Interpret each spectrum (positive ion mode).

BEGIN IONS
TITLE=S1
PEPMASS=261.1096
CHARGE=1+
68.016 4
83.049 5 C5H7O+
85.065 6 C5H9O+
87.044 37 C4H7O2+
90.977 5
97.066 5 C6H9O+
101.060 24 C5H9O2+
252.196 5
261.110 100 precursor
END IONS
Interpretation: Ion C13H18NaO4+, likely [M+Na]+ of C13H18O4; structure open. This ion alone may not settle the call. RT = 289 s

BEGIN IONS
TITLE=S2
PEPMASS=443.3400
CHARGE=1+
57.070 2 C4H9+
71.086 3 C5H11+
73.029 8 C3H5O2+
89.060 8
90.977 13
121.065 2 C8H9O+
133.086 3
271.153 3 C12H24NaO5+
374.235 2
443.335 100 precursor
END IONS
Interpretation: Ion C23H48NaO6+, likely [M+Na]+ of C23H48O6; structure open. This ion alone may not settle the call. RT = 290 s

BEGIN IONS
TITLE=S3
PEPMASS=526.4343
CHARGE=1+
57.071 17 C4H9+
71.086 21 C5H11+
85.102 14 C6H13+
89.060 100
90.977 6
128.953 6
133.086 64
134.089 5
177.113 17
327.202 17 C14H31O8+
END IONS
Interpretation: [M+NH4]+ of C27H56O8; a weak lead is CCCCCCCCCCCCCOCCOCCOCCOCCOCCOCCOCCO or something close to it. Likely class: Organooxygen compounds. RT = 287 s.
Structure candidates for C27H56O8 [M+NH4]+, most likely first: 69% CCCCCCCCCCCCCOCCOCCOCCOCCOCCOCCOCCO; 4% CC(C)CCCCCCCCCCOCCOCCOCCOCCOCCOCCOCCO; 27% not listed

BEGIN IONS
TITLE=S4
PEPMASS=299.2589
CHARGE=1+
57.071 29 C4H9+
69.070 20 C5H9+
81.070 34 C6H9+
83.086 31 C6H11+
95.086 36 C7H11+
97.101 22 C7H13+
109.101 40 C8H13+
123.117 18 C9H15+
162.998 51
283.263 100
END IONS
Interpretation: Ion formula C18H35O3+; adduct and structure open. RT = 288 s

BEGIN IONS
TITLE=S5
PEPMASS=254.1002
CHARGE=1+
87.044 60 C4H7O2+
101.060 7 C5H9O2+
172.097 100 C8H14NO3+ (loss of C2H3NaO2)
173.101 9
186.113 11 C9H16NO3+ (loss of CHNaO2)
194.079 6 C8H13NNaO3+ (loss of C2H4O2)
254.100 15 precursor
END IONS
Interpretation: Tentatively 2-[acetyl(2-acetyloxyethyl)amino]ethyl acetate, CC(=O)OCCN(CCOC(C)=O)C(C)=O (C10H17NO5, [M+Na]+). Likely class: Carboxylic acids and derivatives. RT = 290 s.
Structure candidates for C10H17NO5 [M+Na]+, most likely first: 65% 2-[acetyl(2-acetyloxyethyl)amino]ethyl acetate, CC(=O)OCCN(CCOC(C)=O)C(C)=O; 35% not listed

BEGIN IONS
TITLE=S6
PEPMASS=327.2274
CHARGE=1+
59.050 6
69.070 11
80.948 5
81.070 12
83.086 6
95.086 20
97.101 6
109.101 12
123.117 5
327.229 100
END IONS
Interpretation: Low-mass fragments fit 97.101 C7H13+, 83.086 C6H11+, 69.070 C5H9+, 59.050 C3H7O+. RT = 291 s

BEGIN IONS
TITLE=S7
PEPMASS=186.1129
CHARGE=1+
87.044 27 C4H7O2+ (loss of C5H9NO)
88.022 10
101.060 100 C5H9O2+ (loss of C4H7NO)
102.063 7
114.957 7
115.964 7
116.972 12
117.980 14
119.976 11
186.113 27 precursor
END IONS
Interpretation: Best ion formula, uncertain: C9H16NO3+. RT = 287 s

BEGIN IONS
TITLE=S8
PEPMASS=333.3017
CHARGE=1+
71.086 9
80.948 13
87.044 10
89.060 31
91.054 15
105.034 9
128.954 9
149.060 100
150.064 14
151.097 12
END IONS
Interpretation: Best ion formula, uncertain: C19H41O4+. This scan alone may not settle the call. RT = 288 s

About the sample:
Sample origin: Homo sapiens
Mass spectrometer: Q Exactive
Study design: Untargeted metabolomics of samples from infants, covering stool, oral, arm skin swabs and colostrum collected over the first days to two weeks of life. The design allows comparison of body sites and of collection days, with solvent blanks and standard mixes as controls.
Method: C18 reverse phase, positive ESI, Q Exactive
Run type: standard
Extract: ethanol-water (9:1)
Accession: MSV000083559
